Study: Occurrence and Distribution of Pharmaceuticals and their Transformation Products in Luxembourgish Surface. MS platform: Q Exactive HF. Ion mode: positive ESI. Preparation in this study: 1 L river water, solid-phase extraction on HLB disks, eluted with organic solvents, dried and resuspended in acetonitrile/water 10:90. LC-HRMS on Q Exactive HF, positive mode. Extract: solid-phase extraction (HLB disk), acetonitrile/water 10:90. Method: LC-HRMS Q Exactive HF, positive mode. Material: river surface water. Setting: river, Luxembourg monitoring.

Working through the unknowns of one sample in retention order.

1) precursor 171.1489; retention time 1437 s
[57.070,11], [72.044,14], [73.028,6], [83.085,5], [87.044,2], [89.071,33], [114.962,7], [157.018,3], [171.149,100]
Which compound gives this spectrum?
[M+H]+ of C9H18N2O, probably 3-Cyclohexyl-1,1-dimethylurea, CN(C)C(=O)NC1CCCCC1. Confidence 0.73.
Ranked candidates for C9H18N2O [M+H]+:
- 3-Cyclohexyl-1,1-dimethylurea, CN(C)C(=O)NC1CCCCC1, p=0.73
- other, p=0.27
Annotated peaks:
- 57.070 C4H9+
- 72.044 C3H6NO+
- 83.085 C6H11+
- 89.071 C3H9N2O+
- 171.149 C9H19N2O+ precursor

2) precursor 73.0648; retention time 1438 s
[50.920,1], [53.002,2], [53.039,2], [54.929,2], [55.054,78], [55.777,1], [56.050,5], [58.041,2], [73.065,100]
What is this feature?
C4H9O+; most likely C4H8O as [M+H]+. No structure assigned. Confidence 0.94.
Ranked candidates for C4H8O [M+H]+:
- Tetrahydrofuran, C1CCOC1, p=0.18
- Butanone, CCC(C)=O, p=0.08
- 2-methylpropanal, CC(C)C=O, p=0.06
- Cyclobutanol, OC1CCC1, p=0.03
- other, p=0.65
Annotated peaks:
- 55.054 C4H7+
- 73.065 C4H9O+ precursor

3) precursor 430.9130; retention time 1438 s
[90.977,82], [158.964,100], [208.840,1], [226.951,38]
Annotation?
Reads as inorganic or metal-containing ion. Confidence 0.80.

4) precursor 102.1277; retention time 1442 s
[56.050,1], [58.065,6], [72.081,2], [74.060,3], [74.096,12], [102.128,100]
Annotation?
[M+H]+ of C6H15N; best candidate, uncertain: Triethylamine, CCN(CC)CC. Class: Organonitrogen compounds. Confidence 0.69.
Ranked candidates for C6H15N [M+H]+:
- Triethylamine, CCN(CC)CC, p=0.69
- hexylamine, CCCCCCN, p=0.05
- other, p=0.26
Annotated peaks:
- 58.065 C3H8N+
- 72.081 C4H10N+
- 74.096 C4H12N+
- 102.128 C6H16N+ precursor

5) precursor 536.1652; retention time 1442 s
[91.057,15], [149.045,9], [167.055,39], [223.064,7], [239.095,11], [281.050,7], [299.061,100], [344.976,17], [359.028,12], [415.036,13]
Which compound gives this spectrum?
Reads as siloxane background ion. Confidence 0.95.

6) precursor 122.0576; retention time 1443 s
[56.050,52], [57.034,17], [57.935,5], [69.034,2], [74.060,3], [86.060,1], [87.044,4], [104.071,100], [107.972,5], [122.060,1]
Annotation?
Ion formula probably C7H8NO+.

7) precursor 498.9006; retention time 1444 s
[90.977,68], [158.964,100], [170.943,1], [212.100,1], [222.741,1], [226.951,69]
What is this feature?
Likely salt cluster ion: C7H3O10F6Na6+. Confidence 0.96.

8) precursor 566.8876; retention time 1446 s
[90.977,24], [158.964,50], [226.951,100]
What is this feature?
Reads as inorganic or metal-containing ion. Confidence 0.80.

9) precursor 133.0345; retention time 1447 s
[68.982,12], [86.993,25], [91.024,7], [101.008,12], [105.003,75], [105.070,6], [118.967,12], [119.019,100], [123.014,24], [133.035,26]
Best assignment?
Likely magnesium adduct ion: MgC3H9O4+. Confidence 0.97.

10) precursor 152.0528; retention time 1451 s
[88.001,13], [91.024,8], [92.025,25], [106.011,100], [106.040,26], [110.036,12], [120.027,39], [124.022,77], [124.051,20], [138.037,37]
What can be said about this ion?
Likely magnesium adduct ion: MgC3H12O5+. Confidence 0.58.

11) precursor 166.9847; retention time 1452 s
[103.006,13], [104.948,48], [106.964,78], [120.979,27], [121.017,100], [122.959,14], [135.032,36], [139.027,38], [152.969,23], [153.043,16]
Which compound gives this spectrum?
Likely nickel adduct ion: NiC3H9O4+. Confidence 0.70.

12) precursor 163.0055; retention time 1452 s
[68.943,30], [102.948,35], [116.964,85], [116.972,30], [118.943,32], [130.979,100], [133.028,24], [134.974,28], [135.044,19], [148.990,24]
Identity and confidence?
Reads as inorganic or metal-containing ion. Confidence 0.80.

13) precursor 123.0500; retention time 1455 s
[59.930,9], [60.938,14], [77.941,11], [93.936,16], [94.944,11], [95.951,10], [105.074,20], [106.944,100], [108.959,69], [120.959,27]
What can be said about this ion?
Reads as inorganic or metal-containing ion. Confidence 0.80.

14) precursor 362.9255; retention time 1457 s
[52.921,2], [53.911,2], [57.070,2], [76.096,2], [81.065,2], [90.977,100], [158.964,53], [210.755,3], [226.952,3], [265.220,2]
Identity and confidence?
Likely salt cluster ion: C5H5O10Na6+. Confidence 0.94.

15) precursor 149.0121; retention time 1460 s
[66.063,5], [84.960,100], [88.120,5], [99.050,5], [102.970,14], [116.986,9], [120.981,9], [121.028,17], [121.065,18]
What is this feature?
Reads as inorganic or metal-containing ion. Confidence 0.80.

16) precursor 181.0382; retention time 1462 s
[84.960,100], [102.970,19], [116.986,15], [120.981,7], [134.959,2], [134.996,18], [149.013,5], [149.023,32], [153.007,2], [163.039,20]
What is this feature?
Likely calcium adduct ion: CaC4H13O5+. Confidence 0.87.

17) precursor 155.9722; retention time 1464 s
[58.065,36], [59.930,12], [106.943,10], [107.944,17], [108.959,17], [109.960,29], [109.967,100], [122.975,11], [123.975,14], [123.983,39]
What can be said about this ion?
Reads as inorganic or metal-containing ion. Confidence 0.80.

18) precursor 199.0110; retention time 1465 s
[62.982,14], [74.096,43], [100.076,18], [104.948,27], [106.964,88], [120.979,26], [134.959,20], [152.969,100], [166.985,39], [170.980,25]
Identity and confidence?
Reads as inorganic or metal-containing ion. Confidence 0.80.

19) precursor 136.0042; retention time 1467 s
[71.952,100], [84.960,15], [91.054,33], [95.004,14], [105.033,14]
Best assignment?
Reads as inorganic or metal-containing ion. This scan alone may not settle the call. Confidence 0.78.

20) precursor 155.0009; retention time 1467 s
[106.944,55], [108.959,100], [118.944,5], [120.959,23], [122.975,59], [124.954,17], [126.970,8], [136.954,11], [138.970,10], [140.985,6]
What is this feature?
Losses from the precursor: CH4O to 122.975, C2H6O to 108.959. No formula scored well. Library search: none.

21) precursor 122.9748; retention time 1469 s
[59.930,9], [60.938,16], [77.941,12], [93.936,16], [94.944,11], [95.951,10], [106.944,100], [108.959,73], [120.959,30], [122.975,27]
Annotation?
Reads as inorganic or metal-containing ion. Confidence 0.80.

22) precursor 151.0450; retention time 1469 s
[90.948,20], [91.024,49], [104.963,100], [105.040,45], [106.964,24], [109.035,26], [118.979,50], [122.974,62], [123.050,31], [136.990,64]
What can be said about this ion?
Losses from the precursor: CO to 123.050, C2H2O to 109.035, CH2O2 to 105.040, C2H4O2 to 91.024. No formula scored well. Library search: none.

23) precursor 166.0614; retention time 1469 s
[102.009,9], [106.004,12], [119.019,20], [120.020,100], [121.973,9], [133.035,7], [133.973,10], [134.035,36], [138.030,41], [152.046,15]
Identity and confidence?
C7H8N3O2+; most likely C7H7N3O2 as [M+H]+. No structure assigned. Confidence 0.89.
Annotated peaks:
- 106.004 C4N3O+
- 134.035 C6H4N3O+
- 138.030 C5H4N3O2+
- 152.046 C6H6N3O2+

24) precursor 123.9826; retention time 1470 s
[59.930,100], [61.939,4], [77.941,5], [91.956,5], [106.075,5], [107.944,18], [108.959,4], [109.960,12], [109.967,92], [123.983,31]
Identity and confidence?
Reads as inorganic or metal-containing ion. Confidence 0.80.

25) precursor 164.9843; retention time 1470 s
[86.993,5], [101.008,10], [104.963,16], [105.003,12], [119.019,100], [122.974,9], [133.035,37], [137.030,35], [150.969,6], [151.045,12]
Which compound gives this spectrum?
Reads as inorganic or metal-containing ion. This scan alone may not settle the call. Confidence 0.78.

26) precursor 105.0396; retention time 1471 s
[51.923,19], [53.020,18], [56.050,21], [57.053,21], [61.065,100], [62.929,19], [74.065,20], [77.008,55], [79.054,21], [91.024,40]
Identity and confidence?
Losses from the precursor: C2H4 to 77.008. No formula scored well. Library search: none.

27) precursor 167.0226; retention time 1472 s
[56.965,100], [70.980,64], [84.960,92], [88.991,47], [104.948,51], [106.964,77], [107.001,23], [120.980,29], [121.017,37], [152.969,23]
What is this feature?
Reads as inorganic or metal-containing ion. Confidence 0.80.

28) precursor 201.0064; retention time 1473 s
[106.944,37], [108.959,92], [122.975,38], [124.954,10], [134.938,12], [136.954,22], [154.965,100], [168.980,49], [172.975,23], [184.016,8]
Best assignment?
Reads as inorganic or metal-containing ion. Confidence 0.80.

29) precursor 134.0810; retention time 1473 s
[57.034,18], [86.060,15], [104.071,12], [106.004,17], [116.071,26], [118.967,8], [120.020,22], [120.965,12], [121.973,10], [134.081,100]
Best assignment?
Losses from the precursor: H2O to 116.071, CH2O to 104.071. Small ions: 116.071 C5H10NO2+, 104.071 C4H10NO2+, 86.060 C4H8NO+, 57.034 C3H5O+. No formula scored well. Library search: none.

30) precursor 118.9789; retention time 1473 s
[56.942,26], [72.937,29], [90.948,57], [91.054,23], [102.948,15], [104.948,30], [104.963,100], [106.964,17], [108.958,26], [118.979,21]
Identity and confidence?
Reads as inorganic or metal-containing ion. Confidence 0.80.
